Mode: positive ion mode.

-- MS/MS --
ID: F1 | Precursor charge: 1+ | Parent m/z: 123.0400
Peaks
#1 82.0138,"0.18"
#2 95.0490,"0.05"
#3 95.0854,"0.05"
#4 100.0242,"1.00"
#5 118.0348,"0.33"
Reads as magnesium adduct ion (MgC4H7N2O+). RT = 0.5 min

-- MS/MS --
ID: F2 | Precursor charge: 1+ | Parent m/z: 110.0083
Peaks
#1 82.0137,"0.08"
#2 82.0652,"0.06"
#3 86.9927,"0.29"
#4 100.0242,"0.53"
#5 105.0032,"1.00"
Reads as magnesium adduct ion (MgC3H4NO2+). RT = 0.5 min

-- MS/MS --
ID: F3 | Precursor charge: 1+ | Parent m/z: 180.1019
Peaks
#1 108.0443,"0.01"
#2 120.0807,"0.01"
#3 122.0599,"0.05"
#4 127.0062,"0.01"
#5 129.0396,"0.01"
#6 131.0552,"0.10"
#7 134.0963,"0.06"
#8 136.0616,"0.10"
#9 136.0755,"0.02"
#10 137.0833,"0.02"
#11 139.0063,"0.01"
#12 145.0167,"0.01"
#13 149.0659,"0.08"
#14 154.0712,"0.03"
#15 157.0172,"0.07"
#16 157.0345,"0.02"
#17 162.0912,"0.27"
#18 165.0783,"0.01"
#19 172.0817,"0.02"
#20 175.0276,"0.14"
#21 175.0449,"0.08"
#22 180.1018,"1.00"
Ion formula C10H14NO2+; adduct and structure open. RT = 0.5 min

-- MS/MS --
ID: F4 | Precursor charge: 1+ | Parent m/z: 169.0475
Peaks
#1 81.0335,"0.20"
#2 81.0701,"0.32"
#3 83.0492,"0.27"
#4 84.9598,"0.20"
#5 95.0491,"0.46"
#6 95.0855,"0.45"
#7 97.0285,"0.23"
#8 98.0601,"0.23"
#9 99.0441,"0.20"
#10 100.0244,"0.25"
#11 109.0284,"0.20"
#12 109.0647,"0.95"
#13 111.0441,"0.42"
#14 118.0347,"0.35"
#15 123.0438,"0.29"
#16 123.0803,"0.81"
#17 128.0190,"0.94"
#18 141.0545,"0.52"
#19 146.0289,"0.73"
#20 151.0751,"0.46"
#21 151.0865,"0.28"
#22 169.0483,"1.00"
Ion formula C6H10NaO4+; adduct and structure open. A better scan would help confirm this. RT = 0.5 min

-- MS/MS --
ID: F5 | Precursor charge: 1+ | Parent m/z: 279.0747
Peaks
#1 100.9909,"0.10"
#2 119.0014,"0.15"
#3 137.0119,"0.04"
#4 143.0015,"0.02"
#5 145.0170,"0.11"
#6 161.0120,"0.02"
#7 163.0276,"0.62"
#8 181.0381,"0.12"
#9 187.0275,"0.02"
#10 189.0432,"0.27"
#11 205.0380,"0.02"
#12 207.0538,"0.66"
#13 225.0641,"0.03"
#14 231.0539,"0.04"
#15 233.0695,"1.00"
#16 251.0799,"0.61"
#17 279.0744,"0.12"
Likely metal adduct ion. RT = 0.5 min

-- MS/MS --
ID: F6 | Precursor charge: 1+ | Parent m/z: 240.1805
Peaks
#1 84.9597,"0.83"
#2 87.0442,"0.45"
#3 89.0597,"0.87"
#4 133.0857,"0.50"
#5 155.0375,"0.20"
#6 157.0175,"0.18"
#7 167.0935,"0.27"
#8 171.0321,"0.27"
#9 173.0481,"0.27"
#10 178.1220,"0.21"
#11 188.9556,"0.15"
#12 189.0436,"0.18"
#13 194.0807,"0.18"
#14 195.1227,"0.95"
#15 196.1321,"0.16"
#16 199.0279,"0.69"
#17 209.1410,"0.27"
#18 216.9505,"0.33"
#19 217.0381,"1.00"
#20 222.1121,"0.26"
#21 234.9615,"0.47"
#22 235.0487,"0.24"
Ion formula C10H26NO5+; adduct and structure open. A better scan would help confirm this. RT = 0.6 min

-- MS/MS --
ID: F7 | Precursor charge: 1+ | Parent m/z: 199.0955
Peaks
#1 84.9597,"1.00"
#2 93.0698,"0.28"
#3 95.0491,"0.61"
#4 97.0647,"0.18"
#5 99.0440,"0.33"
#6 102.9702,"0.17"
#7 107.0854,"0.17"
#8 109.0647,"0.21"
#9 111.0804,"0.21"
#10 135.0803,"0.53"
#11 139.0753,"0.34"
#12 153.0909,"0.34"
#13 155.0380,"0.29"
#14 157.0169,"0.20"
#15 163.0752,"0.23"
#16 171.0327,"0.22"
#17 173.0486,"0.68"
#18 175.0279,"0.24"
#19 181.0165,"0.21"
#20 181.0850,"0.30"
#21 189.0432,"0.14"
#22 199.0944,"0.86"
Mass differences fit H2O to 181.0850, CH2O2 to 153.0909, C2H4O2 to 139.0753, CH2O2 + H2O to 135.0803. Low-mass fragments fit 135.0803 C9H11O+, 111.0804 C7H11O+, 109.0647 C7H9O+, 107.0854 C8H11+, 99.0440 C5H7O2+, 97.0647 C6H9O+, 95.0491 C6H7O+, 93.0698 C7H9+. RT = 0.6 min

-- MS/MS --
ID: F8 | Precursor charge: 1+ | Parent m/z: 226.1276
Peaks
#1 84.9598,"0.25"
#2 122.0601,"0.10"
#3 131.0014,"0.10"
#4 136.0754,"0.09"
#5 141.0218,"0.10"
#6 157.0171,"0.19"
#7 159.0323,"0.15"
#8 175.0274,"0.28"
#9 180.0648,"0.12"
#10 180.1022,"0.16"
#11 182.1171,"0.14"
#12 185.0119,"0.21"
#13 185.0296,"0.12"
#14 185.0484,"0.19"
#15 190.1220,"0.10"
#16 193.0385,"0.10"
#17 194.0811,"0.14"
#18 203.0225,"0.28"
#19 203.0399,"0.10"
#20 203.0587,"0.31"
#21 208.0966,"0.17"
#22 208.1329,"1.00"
Low-mass fragments fit 136.0754 C8H10NO+, 122.0601 C7H8NO+. RT = 0.6 min

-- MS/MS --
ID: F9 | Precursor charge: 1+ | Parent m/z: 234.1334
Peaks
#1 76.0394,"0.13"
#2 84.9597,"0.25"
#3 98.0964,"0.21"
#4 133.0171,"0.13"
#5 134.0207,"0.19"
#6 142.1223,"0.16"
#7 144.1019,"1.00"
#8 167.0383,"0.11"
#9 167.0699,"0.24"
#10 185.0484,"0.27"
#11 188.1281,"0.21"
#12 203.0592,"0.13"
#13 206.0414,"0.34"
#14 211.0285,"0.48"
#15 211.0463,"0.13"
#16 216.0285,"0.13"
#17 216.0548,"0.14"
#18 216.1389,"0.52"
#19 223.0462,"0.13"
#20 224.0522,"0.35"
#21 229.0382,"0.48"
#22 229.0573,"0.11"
Likely formula C10H19NO5 ([M+H]+, ion C10H20NO5+). RT = 0.6 min

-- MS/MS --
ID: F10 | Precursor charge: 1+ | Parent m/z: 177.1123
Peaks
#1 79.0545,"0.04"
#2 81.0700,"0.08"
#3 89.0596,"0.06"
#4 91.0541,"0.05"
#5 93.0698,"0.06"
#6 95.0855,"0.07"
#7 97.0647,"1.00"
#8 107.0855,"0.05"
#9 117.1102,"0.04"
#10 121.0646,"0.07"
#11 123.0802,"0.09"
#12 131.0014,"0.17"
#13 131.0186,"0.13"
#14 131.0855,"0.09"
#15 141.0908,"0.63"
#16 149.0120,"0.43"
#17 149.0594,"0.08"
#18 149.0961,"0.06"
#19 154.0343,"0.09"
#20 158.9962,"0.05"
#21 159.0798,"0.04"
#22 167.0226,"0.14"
Likely formula C8H16O4 ([M+H]+, ion C8H17O4+). RT = 0.6 min.
Peaks:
  141.0908: C8H13O2+
  123.0802: C8H11O+
  97.0647: C6H9O+
  95.0855: C7H11+
  93.0698: C7H9+
  91.0541: C7H7+
  89.0596: C4H9O2+
  81.0700: C6H9+
  79.0545: C6H7+

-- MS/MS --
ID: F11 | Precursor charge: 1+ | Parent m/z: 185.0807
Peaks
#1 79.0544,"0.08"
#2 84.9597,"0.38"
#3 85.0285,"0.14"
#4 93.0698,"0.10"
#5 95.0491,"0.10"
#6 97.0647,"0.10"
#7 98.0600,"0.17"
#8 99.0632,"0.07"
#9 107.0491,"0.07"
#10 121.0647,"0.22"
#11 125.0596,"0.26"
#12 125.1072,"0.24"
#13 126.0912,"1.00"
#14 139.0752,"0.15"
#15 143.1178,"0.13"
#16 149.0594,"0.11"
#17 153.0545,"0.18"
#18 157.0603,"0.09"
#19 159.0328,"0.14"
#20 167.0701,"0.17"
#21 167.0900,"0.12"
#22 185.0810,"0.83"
Likely formula C9H12O4 ([M+H]+, ion C9H13O4+). RT = 0.7 min

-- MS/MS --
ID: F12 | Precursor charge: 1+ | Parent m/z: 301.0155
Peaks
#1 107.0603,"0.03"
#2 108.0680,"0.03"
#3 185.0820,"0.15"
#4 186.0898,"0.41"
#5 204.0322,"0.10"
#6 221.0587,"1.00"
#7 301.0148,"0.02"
Ranked ion formulas (unconfirmed): C10H10ClN4O3S+ (score 0.35, explains 92%). Mass differences fit SO3 to 221.0587. RT = 0.7 min

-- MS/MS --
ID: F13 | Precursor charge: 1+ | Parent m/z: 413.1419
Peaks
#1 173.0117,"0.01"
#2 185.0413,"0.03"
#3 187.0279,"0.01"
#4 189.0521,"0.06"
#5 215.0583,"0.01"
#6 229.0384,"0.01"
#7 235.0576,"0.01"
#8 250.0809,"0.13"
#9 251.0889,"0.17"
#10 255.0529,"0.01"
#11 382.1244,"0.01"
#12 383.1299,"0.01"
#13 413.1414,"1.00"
Tentatively COc1cc(CC(O)CO)cc(OC)c1OC1OC(CO)C(O)C(O)C1O or a related isomer (C17H26O10, [M+Na]+). RT = 0.7 min.
Candidates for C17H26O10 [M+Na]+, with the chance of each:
  COc1cc(CC(O)CO)cc(OC)c1OC1OC(CO)C(O)C(O)C1O 62%
  none of these 38%
Peaks:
  413.1414: C17H26NaO10+ precursor
  383.1299: C16H24NaO9+
  251.0889: C11H16NaO5+
  250.0809: C11H15NaO5+•
  189.0521: C9H10NaO3+
  185.0413: C6H10NaO5+

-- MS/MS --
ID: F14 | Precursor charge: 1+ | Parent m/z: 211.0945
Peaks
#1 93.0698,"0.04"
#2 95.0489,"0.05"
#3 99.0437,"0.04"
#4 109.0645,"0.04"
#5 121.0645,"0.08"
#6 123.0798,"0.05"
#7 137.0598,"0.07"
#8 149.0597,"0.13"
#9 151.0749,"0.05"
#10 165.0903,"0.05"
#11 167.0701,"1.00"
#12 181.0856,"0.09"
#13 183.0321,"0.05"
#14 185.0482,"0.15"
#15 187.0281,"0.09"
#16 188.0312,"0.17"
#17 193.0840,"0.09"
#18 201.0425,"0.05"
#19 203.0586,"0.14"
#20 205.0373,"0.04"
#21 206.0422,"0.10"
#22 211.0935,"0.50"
Tentative composition C9H16NaO4+. A better scan would help confirm this. RT = 0.7 min

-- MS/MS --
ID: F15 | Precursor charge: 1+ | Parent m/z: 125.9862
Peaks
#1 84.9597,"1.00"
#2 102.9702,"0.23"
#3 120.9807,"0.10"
Reads as calcium adduct ion (CaC3H4NO2+). RT = 0.7 min

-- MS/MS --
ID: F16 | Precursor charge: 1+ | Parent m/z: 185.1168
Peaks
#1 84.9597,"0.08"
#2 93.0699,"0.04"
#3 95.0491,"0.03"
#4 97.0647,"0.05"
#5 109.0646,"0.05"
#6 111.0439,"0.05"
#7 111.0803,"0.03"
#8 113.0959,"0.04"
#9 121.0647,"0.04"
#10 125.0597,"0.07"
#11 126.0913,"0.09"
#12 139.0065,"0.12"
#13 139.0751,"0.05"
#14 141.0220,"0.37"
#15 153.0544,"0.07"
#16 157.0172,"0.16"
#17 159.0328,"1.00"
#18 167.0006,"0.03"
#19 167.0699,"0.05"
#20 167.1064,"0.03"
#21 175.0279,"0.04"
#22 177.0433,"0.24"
Ion formula C10H17O3+; adduct and structure open. A better scan would help confirm this. Much of the strong signal is not assigned to this ion. RT = 0.7 min

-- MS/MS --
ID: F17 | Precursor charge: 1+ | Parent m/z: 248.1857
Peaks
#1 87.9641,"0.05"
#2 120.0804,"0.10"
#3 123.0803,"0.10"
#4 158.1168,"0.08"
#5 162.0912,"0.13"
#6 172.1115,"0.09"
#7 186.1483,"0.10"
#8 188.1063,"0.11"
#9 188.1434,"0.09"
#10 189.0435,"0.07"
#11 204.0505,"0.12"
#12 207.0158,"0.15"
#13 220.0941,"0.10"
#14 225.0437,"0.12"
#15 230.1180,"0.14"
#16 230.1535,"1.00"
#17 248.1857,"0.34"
Tentative composition C12H26NO4+. A better scan would help confirm this. RT = 0.7 min

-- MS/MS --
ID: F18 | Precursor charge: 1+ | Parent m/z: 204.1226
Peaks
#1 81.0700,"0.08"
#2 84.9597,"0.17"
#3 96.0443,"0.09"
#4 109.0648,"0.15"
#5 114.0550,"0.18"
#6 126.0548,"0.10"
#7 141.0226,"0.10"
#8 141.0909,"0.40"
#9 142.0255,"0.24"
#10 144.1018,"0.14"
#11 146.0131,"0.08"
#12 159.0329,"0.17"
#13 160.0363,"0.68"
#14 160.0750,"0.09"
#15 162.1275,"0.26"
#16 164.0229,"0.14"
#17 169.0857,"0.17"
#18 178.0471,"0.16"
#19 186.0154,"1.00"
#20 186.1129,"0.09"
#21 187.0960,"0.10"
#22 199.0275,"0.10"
Tentative composition C9H18NO4+. RT = 0.7 min

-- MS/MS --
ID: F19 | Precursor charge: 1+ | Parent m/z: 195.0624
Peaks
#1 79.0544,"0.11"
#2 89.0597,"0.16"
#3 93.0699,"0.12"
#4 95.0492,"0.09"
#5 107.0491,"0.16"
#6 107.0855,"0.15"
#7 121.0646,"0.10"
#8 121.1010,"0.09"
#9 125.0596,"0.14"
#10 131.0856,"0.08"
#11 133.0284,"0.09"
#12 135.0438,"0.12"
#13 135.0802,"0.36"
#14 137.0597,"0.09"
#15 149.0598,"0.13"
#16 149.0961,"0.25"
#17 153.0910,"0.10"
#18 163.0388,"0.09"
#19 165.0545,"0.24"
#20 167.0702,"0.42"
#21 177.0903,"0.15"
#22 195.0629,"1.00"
Tentative composition C8H12NaO4+. RT = 0.8 min

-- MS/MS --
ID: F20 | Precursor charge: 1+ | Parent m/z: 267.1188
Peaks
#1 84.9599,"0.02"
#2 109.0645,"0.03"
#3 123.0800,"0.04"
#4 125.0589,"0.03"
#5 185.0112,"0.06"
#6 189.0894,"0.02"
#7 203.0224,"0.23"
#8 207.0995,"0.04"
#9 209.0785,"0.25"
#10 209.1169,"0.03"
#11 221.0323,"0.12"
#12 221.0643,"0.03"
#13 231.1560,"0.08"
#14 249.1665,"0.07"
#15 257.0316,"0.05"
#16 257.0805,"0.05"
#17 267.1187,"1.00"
Tentative composition C12H20NaO5+. A better scan would help confirm this. RT = 0.8 min

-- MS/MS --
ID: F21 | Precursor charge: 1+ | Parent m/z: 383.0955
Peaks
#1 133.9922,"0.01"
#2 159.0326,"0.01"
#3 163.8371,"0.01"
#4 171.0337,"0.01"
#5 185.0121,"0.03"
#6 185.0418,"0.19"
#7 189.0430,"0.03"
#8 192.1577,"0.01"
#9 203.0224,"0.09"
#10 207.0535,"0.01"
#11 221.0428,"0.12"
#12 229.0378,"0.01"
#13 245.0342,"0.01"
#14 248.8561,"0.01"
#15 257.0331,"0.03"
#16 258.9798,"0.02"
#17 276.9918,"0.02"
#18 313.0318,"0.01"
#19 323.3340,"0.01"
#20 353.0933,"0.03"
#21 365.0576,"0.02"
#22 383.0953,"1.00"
Ion formula C15H20NaO10+; adduct and structure open. A better scan would help confirm this. RT = 0.8 min.
Candidates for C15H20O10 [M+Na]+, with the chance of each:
  COc1cc(C(=O)OC2OC(CO)C(O)C(O)C2O)cc(O)c1OC 11%
  Glucosyringic acid, COc1cc(C(=O)O)cc(OC)c1OC1OC(CO)C(O)C(O)C1O 7%
  Benzoic acid + 1O, 2MeO, O-Hex, COc1cc(C(=O)OC2OC(CO)C(O)C(O)C2O)cc(OC)c1O 7%
  none of these 75%
Peaks:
  383.0953: C15H20NaO10+ precursor
  221.0428: C9H10NaO5+
  185.0418: C6H10NaO5+

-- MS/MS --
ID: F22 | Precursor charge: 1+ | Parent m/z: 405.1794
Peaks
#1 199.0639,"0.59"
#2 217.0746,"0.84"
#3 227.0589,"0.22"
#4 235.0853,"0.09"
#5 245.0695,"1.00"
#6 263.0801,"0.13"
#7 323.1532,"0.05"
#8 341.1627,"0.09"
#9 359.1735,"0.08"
Ranked ion formulas (unconfirmed): C16H29N4O6S+ (score 0.22, explains 98%). RT = 0.9 min

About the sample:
Organism listed for the study: Homo sapiens
Acquired on: Q Exactive
Extract: ethanol
Setting: house
Material: surface swab
Study: Homechem LCMS data
